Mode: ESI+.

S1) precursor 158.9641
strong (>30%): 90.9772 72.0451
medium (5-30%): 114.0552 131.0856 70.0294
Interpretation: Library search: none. No confident formula. CE 30.

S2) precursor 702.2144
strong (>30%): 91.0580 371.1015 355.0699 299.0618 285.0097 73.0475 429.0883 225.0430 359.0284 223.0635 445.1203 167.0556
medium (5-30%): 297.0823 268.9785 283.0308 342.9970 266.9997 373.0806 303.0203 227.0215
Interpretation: Likely siloxane background ion. CE 30.

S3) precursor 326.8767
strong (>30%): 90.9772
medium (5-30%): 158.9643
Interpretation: Likely inorganic or metal-containing ion. CE 30.

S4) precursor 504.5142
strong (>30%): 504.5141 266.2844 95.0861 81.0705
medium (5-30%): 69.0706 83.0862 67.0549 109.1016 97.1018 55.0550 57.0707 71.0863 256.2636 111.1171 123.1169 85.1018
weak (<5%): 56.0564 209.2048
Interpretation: Tentatively N-[(9Z,12Z)-octadeca-9,12-dienyl]hexadecanamide, CCCCCC=CCC=CCCCCCCCCNC(=O)CCCCCCCCCCCCCCC or a related isomer (C34H65NO, [M+H]+). CE 30.
Chance of each structure: N-[(9Z,12Z)-octadeca-9,12-dienyl]hexadecanamide, CCCCCC=CCC=CCCCCCCCCNC(=O)CCCCCCCCCCCCCCC as [M+H]+ (54%); N-[(Z)-18-hydroxyoctadec-9-enyl]hexadecanamide, CCCCCCCCCCCCCCCC(=O)NCCCCCCCCC=CCCCCCCCCO as [M+H-H2O]+ (5%); N-[(E,2S,3R)-3-hydroxyoctadec-4-en-2-yl]hexadecanamide, CCCCCCCCCCCCCC=CC(O)C(C)NC(=O)CCCCCCCCCCCCCCC as [M+H-H2O]+ (4%); other (37%)

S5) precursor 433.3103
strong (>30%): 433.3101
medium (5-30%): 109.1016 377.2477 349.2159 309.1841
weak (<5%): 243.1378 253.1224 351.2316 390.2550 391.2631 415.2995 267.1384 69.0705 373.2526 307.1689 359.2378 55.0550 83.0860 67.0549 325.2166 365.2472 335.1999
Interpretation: Ion formula probably C30H41O2+. CE 30.

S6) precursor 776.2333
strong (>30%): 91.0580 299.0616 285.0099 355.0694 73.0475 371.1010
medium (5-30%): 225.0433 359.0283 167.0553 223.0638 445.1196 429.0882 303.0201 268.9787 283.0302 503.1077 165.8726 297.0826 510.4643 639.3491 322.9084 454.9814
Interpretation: Likely siloxane background ion. CE 30.

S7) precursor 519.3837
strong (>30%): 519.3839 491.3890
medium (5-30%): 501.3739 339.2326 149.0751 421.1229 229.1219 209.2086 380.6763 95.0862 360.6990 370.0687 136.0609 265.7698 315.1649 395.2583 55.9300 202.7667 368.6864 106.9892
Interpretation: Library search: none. Candidate ion formulas, none certain: C35H51O3+ 0.84. Precursor loses H2O to 501.3739. Fragments with one fitting formula: 95.0862 C7H11+. CE 30.

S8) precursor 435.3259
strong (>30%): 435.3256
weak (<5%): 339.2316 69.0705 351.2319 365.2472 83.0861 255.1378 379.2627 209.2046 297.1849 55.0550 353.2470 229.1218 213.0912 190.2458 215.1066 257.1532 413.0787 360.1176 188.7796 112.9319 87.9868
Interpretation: Ion formula probably C30H43O2+. CE 30.

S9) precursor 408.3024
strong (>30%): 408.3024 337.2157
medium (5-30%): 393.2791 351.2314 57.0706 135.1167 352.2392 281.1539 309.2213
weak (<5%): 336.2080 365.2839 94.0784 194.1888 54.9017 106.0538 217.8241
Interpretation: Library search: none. Candidate ion formulas, none certain: C26H38N3O+ 0.10. CE 30.

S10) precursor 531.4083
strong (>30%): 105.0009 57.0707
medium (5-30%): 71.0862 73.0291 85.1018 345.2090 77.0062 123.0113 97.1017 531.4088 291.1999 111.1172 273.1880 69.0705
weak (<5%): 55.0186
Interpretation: [M+H]+ of C30H58O5S; probably CCCCCCCCCCCCOC(=O)CCSCCC(=O)OCCCCCCC(O)CCCCC or a near isomer. CE 30.
Chance of each structure for C30H58O5S [M+H]+: Didodecyl 3,3'-sulphinylbispropionate, CCCCCCCCCCCCOC(=O)CC[S+]([O-])CCC(=O)OCCCCCCCCCCCC (30%); CCCCCCCCCCCCOC(=O)CCSCCC(=O)OCCCCCCC(O)CCCCC (5%); CCCCCCCCCCCCOC(=O)CCSCC(O)C(=O)OCCCCCCCCCCCC (4%); CC(C)CCCCCCCCCOC(=O)CC[S+]([O-])CCC(=O)OCCCCCCCCCC(C)C (in silico) (3%); CCCCCCCCCCCCOC(=O)CCSCCC(=O)OCCCCCCCCCCCCO (in silico) (3%); other (55%)

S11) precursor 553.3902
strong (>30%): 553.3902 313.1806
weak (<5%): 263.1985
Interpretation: Ion formula probably C30H58NaO5S+. CE 30.

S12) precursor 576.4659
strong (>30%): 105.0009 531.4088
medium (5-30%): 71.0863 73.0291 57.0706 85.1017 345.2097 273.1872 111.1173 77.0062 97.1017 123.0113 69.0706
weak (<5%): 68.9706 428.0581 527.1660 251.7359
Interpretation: C32H66NO5S+; most likely C32H62O5S as [M+NH4]+. No structure assigned. CE 30.
Chance of each structure for C32H62O5S [M+NH4]+: CCCCCCCCCCCCCCOC(=O)CCS(=O)CCC(=O)OCCCCCCCCCCCC (in silico) (20%); other (80%)

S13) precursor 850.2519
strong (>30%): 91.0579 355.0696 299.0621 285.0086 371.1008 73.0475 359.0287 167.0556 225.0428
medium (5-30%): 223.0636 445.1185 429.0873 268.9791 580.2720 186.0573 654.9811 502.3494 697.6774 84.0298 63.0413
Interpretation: Likely siloxane background ion. CE 30.

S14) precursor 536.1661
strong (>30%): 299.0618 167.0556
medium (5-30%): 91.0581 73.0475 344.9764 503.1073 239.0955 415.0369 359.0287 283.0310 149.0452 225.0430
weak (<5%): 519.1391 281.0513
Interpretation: Likely siloxane background ion. CE 30.
